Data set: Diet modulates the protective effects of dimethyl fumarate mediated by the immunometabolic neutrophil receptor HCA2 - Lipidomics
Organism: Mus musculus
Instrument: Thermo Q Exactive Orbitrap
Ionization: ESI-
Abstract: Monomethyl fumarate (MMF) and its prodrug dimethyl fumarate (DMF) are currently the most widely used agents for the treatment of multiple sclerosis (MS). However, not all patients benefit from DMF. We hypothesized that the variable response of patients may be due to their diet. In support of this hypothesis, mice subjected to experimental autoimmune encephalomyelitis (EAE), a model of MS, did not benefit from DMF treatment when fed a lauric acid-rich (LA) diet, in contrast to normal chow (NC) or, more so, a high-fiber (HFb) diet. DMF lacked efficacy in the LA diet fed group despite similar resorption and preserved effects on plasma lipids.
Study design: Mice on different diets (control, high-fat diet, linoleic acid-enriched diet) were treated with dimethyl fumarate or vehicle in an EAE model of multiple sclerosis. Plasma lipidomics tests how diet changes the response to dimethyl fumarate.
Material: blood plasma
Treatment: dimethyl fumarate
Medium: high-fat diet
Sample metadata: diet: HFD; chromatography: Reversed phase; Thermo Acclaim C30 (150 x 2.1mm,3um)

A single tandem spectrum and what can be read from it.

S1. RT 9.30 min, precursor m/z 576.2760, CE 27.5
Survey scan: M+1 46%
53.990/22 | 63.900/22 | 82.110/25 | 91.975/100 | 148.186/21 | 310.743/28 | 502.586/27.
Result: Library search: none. Candidate ion formulas, none certain: C37H38NO5- 0.11.
